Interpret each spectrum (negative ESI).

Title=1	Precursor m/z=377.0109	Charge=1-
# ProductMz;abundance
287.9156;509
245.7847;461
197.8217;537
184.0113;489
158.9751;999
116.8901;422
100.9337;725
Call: Reads as inorganic or metal-containing ion. (p = 0.65). Retention 23.5 min. Collision energy 30.

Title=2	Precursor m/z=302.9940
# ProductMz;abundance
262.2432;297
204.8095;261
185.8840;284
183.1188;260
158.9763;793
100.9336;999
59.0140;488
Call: Reads as inorganic or metal-containing ion. (p = 0.80) The spectrum may be mixed. Retention 24.6 min. Collision energy 30.

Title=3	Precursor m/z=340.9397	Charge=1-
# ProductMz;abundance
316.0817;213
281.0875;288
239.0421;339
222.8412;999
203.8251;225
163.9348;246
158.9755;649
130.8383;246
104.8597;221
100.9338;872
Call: Reads as inorganic or metal-containing ion. A better scan would help confirm this. (p = 0.78). Retention 25.0 min. Collision energy 30.

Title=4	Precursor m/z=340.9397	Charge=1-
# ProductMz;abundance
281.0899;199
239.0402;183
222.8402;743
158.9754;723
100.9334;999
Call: Reads as inorganic or metal-containing ion. A better scan would help confirm this. (p = 0.78). Retention 24.1 min. Collision energy 30.

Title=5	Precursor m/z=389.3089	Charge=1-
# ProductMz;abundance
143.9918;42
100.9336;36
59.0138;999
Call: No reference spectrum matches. Candidate ion formulas, none certain: C22H45O3S-, score 0.43. Retention 23.8 min. Collision energy 30.

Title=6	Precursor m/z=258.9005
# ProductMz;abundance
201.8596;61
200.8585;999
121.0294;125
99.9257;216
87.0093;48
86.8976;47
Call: Reads as inorganic or metal-containing ion. (p = 0.80). Retention 23.6 min. Collision energy 30.

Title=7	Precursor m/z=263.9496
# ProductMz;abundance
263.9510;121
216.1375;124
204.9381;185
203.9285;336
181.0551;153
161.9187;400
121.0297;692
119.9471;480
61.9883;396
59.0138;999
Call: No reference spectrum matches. No formula scored well. Mass differences fit C2H4O2 to 203.9285. Retention 25.4 min. Collision energy 30.

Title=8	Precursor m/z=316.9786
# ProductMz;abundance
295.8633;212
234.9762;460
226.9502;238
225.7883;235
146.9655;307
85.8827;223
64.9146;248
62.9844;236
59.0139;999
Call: Reads as salt cluster ion (C2H11O9Na6-). (p = 0.88) The spectrum may be mixed. Retention 25.2 min. Collision energy 30.

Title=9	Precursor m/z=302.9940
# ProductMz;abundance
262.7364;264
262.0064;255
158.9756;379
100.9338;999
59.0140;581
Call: Reads as inorganic or metal-containing ion. (p = 0.65) The spectrum may be mixed. Retention 26.1 min. Collision energy 30.

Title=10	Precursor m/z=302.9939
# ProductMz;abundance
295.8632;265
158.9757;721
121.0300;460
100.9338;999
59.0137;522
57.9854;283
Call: Reads as inorganic or metal-containing ion. (p = 0.80) The spectrum may be mixed. Retention 25.1 min. Collision energy 30.

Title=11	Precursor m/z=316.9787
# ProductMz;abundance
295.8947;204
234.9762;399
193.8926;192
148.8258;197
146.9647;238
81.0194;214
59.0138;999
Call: Reads as salt cluster ion (C2H11O9Na6-). (p = 0.88) The spectrum may be mixed. Retention 23.8 min. Collision energy 30.

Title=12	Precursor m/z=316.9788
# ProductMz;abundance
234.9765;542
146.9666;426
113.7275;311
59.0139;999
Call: Reads as salt cluster ion (C2H11O9Na6-). (p = 0.88) The spectrum may be mixed. Retention 24.2 min. Collision energy 30.

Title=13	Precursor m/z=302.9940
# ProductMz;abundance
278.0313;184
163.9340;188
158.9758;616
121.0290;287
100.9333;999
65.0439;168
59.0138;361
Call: Reads as inorganic or metal-containing ion. (p = 0.80) The spectrum may be mixed. Retention 23.3 min. Collision energy 30.

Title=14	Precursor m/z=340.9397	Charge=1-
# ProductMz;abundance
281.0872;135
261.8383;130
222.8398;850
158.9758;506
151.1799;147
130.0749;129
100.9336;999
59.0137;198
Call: Reads as inorganic or metal-containing ion. (p = 0.80). Retention 23.7 min. Collision energy 30.

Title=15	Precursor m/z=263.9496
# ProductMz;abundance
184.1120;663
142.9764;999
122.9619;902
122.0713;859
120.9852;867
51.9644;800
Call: Reads as inorganic or metal-containing ion. (p = 0.65). Retention 23.7 min. Collision energy 30.

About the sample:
Mass spectrometer: Thermo Orbitrap ID-X Tribrid
Run type: pooled QC
Method: negative mode lipidomics, C18
Sample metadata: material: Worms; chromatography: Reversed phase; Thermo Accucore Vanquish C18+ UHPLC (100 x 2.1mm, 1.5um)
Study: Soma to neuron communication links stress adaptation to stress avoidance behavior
